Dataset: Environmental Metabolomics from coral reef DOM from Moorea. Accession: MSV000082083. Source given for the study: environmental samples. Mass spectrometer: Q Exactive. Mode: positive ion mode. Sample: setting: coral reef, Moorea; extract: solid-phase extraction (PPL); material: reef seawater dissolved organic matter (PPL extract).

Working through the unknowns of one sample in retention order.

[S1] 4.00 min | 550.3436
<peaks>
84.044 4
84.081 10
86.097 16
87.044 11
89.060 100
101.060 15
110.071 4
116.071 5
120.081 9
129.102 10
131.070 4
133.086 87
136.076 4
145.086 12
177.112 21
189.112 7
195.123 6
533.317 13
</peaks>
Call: Tentative composition C23H52NO13+. Estimated probability 0.68.
Chance of each structure for C23H48O13 [M+NH4]+: OCCOCCOCCOCCOCCOCC(O)COCCOCCOCCOCCOCCO (in silico), p=5%; OCCOCCOCCOCCOCCOCCOCCOCCOCCOCCOCC(O)CO (in silico), p=4%; OCCOCCOCCOCCOCCOCCOCC(O)COCCOCCOCCOCCO (in silico), p=3%; not listed, p=88%
Assigned peaks: 87.044: C4H7O2+; 89.060: C4H9O2+; 101.060: C5H9O2+; 133.086: C6H13O3+; 145.086: C7H13O3+; 177.112: C8H17O4+; 189.112: C9H17O4+; 195.123: C8H19O5+; 533.317: C23H49O13+ (NH3 lost)

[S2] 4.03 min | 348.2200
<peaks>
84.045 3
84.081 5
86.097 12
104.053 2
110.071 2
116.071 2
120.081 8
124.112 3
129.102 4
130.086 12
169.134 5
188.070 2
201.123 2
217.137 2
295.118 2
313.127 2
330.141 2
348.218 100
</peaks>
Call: Low-mass fragments fit 130.086 C6H12NO2+, 129.102 C6H13N2O+, 124.112 C8H14N+, 120.081 C8H10N+, 116.071 C5H10NO2+, 110.071 C5H8N3+, 86.097 C5H12N+, 84.081 C5H10N+, 84.045 C4H6NO+. Possible markers: 120.081 (phenylalanine immonium), 110.071 (histidine immonium), 86.097 (leucine or isoleucine immonium). Tentative formulas, best first: C17H34NO4S+ (57% of fragment height).

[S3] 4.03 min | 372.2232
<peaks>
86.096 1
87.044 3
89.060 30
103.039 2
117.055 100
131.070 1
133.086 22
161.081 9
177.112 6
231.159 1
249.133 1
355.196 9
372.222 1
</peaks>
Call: Likely COC(=O)COCCOCCOCCOCCOCCOCCO (C15H30O9, [M+NH4]+). Estimated probability 0.73.
Chance of each structure for C15H30O9 [M+NH4]+: COC(=O)COCCOCCOCCOCCOCCOCCO, p=73%; O=C(O)CCOCCOCCOCCOCCOCCOCCO, p=5%; not listed, p=22%
Assigned peaks: 89.060: C4H9O2+ (*CCOCCO); 117.055: C5H9O3+; 133.086: C6H13O3+ (*CCOCCOCCO); 161.081: C7H13O4+; 177.112: C8H17O4+ (*CCOCCOCCOCCO); 355.196: C15H31O9+ (NH3 lost); 372.222: precursor

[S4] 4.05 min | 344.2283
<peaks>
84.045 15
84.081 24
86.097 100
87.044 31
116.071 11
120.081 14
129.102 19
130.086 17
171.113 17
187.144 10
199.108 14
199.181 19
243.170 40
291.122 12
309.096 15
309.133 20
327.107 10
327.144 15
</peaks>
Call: Low-mass fragments fit 171.113 C8H15N2O2+, 130.086 C6H12NO2+, 129.102 C6H13N2O+, 120.081 C8H10N+, 116.071 C5H10NO2+, 87.044 C4H7O2+, 86.097 C5H12N+, 84.081 C5H10N+, 84.045 C4H6NO+. Possible markers: 86.097 (leucine or isoleucine immonium), 84.081 (lysine or pipecolate immonium), 84.045 (glutamate or glutamine fragment).

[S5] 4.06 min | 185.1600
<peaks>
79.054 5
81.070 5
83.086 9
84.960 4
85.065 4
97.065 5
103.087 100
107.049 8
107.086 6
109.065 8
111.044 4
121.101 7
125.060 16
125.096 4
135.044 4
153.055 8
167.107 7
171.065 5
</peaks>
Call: No confident match or formula.

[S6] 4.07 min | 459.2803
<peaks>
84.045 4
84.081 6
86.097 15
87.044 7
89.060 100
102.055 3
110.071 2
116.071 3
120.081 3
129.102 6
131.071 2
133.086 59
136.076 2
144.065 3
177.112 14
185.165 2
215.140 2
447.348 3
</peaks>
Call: Low-mass fragments fit 133.086 C6H13O3+, 129.102 C6H13N2O+, 89.060 C4H9O2+, 87.044 C4H7O2+, 86.097 C5H12N+, 84.081 C5H10N+. Possible markers: 133.086 (polyethylene glycol unit), 89.060 (polyethylene glycol unit), 86.097 (leucine or isoleucine immonium).

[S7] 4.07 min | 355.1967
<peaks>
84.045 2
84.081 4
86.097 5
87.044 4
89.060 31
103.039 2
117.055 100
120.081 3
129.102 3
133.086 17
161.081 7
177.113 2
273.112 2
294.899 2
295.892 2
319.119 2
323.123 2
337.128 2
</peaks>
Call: [M+H]+ of C15H30O9; a weak lead is COC(=O)COCCOCCOCCOCCOCCOCCO or something close to it. Class: Carboxylic acids and derivatives. Estimated probability 0.51.
Chance of each structure for C15H30O9 [M+H]+: COC(=O)COCCOCCOCCOCCOCCOCCO, p=27%; not listed, p=73%
Assigned peaks: 89.060: C4H9O2+; 117.055: C5H9O3+; 133.086: C6H13O3+; 161.081: C7H13O4+

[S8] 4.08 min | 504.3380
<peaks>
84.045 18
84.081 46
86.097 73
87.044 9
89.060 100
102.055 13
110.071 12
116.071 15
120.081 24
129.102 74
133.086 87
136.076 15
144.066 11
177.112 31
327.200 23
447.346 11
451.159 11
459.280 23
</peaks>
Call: Tentative composition C22H50NO11+. Estimated probability 0.51.
Assigned peaks: 87.044: C4H7O2+; 89.060: C4H9O2+; 133.086: C6H13O3+; 177.112: C8H17O4+; 327.200: C14H31O8+; 459.280: C20H43O11+ (C2H7N lost)

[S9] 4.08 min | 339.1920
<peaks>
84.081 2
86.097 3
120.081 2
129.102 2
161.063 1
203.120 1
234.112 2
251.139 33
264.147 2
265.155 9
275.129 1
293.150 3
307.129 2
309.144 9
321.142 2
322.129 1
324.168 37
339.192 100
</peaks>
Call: Tentative composition C17H27N2O5+. Estimated probability 0.79.
Assigned peaks: 84.081: C5H10N+; 86.097: C5H12N+; 120.081: C8H10N+; 129.102: C6H13N2O+; 234.112: C13H16NO3+; 251.139: C13H19N2O3+ (C4H8O2 lost); 265.155: C14H21N2O3+ (C3H6O2 lost); 293.150: C15H21N2O4+ (C2H6O lost); 309.144: C15H21N2O5+ (C2H6 lost); 324.168: C16H24N2O5+•; 339.192: precursor

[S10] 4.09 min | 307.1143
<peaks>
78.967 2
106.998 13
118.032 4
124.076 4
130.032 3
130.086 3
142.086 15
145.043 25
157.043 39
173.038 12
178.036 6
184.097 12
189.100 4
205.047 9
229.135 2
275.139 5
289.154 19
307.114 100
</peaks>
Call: Low-mass fragments fit 142.086 C7H12NO2+, 130.086 C6H12NO2+.

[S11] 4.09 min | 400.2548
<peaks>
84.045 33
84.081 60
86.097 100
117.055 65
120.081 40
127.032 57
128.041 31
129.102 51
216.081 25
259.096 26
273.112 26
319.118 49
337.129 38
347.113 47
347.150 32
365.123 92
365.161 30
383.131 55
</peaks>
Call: Composition C17H38NO9+; not identified further. This scan alone may not settle the call. Some main peaks are unassigned, so the spectrum may be mixed.

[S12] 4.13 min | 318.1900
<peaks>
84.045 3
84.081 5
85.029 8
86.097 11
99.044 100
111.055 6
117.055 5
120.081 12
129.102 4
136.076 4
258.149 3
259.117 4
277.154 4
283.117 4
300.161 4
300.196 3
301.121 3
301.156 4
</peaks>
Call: Tentative composition C15H28NO6+. This scan alone may not settle the call. Estimated probability 0.53.
Assigned peaks: 84.081: C5H10N+; 85.029: C4H5O2+; 86.097: C5H12N+; 99.044: C5H7O2+; 117.055: C5H9O3+; 120.081: C8H10N+; 136.076: C8H10NO+; 259.117: C12H19O6+ (C3H9N lost)

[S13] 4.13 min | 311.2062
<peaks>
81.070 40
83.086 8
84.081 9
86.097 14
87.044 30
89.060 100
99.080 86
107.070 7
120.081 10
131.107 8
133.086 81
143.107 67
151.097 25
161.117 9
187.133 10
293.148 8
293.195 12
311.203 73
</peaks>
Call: Mass differences fit H2O to 293.195. Low-mass fragments fit 161.117 C8H17O3+, 151.097 C6H15O4+, 133.086 C6H13O3+, 131.107 C7H15O2+, 120.081 C8H10N+, 107.070 C4H11O3+, 99.080 C6H11O+, 89.060 C4H9O2+, 87.044 C4H7O2+, 86.097 C5H12N+, 84.081 C5H10N+, 83.086 C6H11+, 81.070 C6H9+. Possible markers: 133.086 (polyethylene glycol unit), 89.060 (polyethylene glycol unit).

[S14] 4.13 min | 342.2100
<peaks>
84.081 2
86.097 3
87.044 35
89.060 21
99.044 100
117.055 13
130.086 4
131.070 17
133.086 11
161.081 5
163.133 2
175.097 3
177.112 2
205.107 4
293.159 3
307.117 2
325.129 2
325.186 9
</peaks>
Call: Low-mass fragments fit 133.086 C6H13O3+, 131.070 C6H11O3+, 117.055 C5H9O3+, 99.044 C5H7O2+, 89.060 C4H9O2+, 87.044 C4H7O2+. Possible markers: 89.060 (polyethylene glycol unit).

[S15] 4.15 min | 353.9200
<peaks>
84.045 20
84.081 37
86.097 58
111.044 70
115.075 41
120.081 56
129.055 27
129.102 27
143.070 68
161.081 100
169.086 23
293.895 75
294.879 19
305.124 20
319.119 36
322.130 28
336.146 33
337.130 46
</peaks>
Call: Low-mass fragments fit 143.070 C7H11O3+, 129.102 C6H13N2O+, 129.055 C6H9O3+, 120.081 C8H10N+, 115.075 C6H11O2+, 111.044 C6H7O2+, 86.097 C5H12N+, 84.081 C5H10N+, 84.045 C4H6NO+. Possible markers: 120.081 (phenylalanine immonium), 86.097 (leucine or isoleucine immonium), 84.081 (lysine or pipecolate immonium).

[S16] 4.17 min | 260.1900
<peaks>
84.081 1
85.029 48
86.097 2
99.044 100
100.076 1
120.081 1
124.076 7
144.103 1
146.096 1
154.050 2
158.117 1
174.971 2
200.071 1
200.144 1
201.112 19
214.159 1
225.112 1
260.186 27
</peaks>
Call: Unknown.

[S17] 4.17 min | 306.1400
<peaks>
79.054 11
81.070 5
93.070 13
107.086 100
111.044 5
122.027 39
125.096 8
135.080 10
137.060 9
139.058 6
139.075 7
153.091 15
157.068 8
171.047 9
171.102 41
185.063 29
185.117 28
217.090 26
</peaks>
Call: Low-mass fragments fit 93.070 C7H9+, 81.070 C6H9+, 79.054 C6H7+.

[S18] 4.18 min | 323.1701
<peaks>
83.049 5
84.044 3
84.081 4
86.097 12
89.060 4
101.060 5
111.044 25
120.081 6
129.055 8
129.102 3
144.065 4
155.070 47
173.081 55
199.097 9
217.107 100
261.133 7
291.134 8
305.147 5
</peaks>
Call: Low-mass fragments fit 173.081 C8H13O4+, 129.055 C6H9O3+, 120.081 C8H10N+, 111.044 C6H7O2+, 86.097 C5H12N+.

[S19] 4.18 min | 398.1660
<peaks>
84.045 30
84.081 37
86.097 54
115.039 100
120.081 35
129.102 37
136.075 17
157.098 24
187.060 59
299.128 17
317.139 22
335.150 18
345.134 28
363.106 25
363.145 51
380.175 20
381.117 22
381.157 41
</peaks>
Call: Tentative composition C15H28NO11+. This scan alone may not settle the call.

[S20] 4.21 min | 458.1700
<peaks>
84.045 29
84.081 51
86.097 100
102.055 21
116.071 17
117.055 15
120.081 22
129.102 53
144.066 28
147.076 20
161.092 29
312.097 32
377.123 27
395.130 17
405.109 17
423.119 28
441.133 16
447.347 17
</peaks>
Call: Low-mass fragments fit 161.092 C6H13N2O3+, 147.076 C5H11N2O3+, 144.066 C6H10NO3+, 129.102 C6H13N2O+, 120.081 C8H10N+, 117.055 C5H9O3+, 116.071 C5H10NO2+, 102.055 C4H8NO2+, 86.097 C5H12N+, 84.081 C5H10N+, 84.045 C4H6NO+. Possible markers: 120.081 (phenylalanine immonium), 86.097 (leucine or isoleucine immonium), 84.081 (lysine or pipecolate immonium).

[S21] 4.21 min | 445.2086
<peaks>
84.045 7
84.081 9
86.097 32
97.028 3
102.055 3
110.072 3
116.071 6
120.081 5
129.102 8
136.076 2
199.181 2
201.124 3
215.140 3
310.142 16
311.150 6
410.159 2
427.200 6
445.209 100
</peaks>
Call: Tentative formulas, best first: C22H29N4O6+ (97% of fragment height); C19H31N6NaO3P+ (97% of fragment height). If right, neutral C22H28N4O6, [M+H]+. If C22H29N4O6+: peaks explained: 427.200 C22H27N4O5+, 215.140 C10H19N2O3+, 201.124 C9H17N2O3+, 199.181 C11H23N2O+, 136.076 C8H10NO+, 129.102 C6H13N2O+, 120.081 C8H10N+, 116.071 C5H10NO2+, 110.072 C5H8N3+, 102.055 C4H8NO2+, 97.028 C5H5O2+, 86.097 C5H12N+, 84.081 C5H10N+, 84.045 C4H6NO+.

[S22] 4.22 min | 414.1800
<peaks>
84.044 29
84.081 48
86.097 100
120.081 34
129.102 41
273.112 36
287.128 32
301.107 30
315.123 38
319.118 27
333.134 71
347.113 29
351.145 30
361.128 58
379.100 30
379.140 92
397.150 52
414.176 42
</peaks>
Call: Reads as metal adduct ion. Estimated probability 0.60.

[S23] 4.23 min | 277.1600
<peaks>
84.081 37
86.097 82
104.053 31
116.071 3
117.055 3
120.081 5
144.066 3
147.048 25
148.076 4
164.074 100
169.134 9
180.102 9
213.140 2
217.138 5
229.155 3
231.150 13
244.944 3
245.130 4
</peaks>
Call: Low-mass fragments fit 169.134 C9H17N2O+, 86.097 C5H12N+, 84.081 C5H10N+. Possible markers: 86.097 (leucine or isoleucine immonium), 84.081 (lysine or pipecolate immonium).

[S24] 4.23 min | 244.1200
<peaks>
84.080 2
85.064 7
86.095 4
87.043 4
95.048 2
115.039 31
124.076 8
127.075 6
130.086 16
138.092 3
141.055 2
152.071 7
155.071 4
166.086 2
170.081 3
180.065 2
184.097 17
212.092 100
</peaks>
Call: C11H18NO5+; most likely C11H17NO5 as [M+H]+. No structure assigned. Estimated probability 0.84.
Assigned peaks: 115.039: C5H7O3+; 124.076: C7H10NO+; 127.075: C7H11O2+; 130.086: C6H12NO2+; 152.071: C8H10NO2+ (C3H8O3 lost); 184.097: C9H14NO3+ (C2H4O2 lost); 212.092: C10H14NO4+ (CH4O lost)

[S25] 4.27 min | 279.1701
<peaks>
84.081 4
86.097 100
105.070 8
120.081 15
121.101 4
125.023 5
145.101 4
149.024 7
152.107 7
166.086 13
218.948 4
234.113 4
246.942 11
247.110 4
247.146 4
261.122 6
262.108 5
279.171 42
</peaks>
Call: [M+H]+ of C15H22N2O3; a weak lead is H-Leu-Phe-OH, CC(C)CC(N)C(=O)NC(Cc1ccccc1)C(=O)O or something close to it. Estimated probability 0.56.
Chance of each structure for C15H22N2O3 [M+H]+: H-Leu-Phe-OH, CC(C)CC(N)C(=O)NC(Cc1ccccc1)C(=O)O, p=21%; H-Ile-Phe, CCC(C)C(N)C(=O)NC(Cc1ccccc1)C(=O)O, p=7%; not listed, p=72%
Assigned peaks: 86.097: C5H12N+; 105.070: C8H9+; 120.081: C8H10N+; 121.101: C9H13+; 125.023: C6H5O3+; 149.024: C8H5O3+; 152.107: C9H14NO+; 166.086: C9H12NO2+; 234.113: C13H16NO3+ (C2H7N lost); 279.171: precursor
